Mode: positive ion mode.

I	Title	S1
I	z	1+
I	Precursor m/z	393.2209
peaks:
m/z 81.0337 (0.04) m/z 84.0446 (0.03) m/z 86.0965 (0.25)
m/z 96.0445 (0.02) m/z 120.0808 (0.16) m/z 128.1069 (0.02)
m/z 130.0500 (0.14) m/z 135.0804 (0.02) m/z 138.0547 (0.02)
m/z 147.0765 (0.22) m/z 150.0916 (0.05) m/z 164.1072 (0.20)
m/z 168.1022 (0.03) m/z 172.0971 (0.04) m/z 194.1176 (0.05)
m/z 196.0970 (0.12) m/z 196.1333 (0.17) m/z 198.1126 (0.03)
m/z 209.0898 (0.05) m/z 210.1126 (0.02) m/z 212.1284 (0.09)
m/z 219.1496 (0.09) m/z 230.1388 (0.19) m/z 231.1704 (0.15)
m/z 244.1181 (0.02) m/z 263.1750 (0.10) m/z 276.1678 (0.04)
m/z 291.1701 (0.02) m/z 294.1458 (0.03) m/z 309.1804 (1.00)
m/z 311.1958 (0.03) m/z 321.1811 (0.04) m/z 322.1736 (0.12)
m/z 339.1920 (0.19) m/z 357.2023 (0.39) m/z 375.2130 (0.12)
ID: Candidate ion formulas, none certain: C17H33N2O8+, score 0.24. Fragments with one fitting formula: 164.1072 C10H14NO+, 150.0916 C9H12NO+, 147.0765 C5H11N2O3+, 130.0500 C5H8NO3+, 120.0808 C8H10N+, 86.0965 C5H12N+. Often a marker: 120.0808 (phenylalanine immonium), 86.0965 (leucine or isoleucine immonium); isomers are possible. Observed at 56 s.

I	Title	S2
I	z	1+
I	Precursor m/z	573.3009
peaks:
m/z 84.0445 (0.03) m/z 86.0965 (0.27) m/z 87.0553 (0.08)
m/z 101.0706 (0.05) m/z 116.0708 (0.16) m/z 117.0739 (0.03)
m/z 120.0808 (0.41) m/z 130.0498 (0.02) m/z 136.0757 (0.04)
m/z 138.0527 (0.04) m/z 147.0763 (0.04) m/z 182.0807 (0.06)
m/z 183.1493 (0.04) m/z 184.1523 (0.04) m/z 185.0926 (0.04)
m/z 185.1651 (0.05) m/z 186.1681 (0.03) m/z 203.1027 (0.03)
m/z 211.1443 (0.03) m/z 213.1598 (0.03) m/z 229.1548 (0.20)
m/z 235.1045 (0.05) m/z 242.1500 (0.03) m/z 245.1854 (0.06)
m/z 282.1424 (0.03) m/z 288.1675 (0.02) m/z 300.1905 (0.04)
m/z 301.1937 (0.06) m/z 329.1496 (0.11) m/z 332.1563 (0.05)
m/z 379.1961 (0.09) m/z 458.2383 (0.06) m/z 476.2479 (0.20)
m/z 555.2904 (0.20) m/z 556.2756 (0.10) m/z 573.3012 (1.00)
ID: Candidate ion formulas, none certain: C27H45N2O11+, score 0.86. Assuming C27H45N2O11+: fragment formulas: 556.2756 C27H42NO11+, 555.2904 C27H43N2O10+, 476.2479 C22H38NO10+, 458.2383 C22H36NO9+, 379.1961 C17H31O9+, 332.1563 C11H26NO10+, 301.1937 C23H25+, 245.1854 C12H25N2O3+, 229.1548 C11H21N2O3+, 213.1598 C11H21N2O2+, 211.1443 C11H19N2O2+, 203.1027 C8H15N2O4+, 185.1651 C10H21N2O+, 185.0926 C8H13N2O3+, 183.1493 C10H19N2O+, 182.0807 C9H12NO3+, 147.0763 C5H11N2O3+, 136.0757 C8H10NO+, 130.0498 C5H8NO3+, 120.0808 C8H10N+, 116.0708 C5H10NO2+, 101.0706 C4H9N2O+, 87.0553 C3H7N2O+, 86.0965 C5H12N+, 84.0445 C4H6NO+. Mass differences fit NH3 to 556.2756, H2O to 555.2904. Observed at 107 s.

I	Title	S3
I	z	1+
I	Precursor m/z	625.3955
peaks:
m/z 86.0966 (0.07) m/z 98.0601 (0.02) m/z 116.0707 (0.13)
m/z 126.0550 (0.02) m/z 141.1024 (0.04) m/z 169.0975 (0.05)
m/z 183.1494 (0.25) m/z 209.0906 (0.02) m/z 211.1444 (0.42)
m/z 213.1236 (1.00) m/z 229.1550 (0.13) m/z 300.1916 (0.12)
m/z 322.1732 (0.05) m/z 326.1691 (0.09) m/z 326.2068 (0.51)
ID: Fragments with one fitting formula: 116.0707 C5H10NO2+, 86.0966 C5H12N+. Observed at 65 s.

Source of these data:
Sample origin: Zea mays
Mass spectrometer: Q-Exactive
Preparation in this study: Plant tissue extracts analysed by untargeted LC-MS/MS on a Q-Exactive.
Time: time point T2
Material: seed
Treatment: uninoculated control
Data set: Corn Time Laps II
Repository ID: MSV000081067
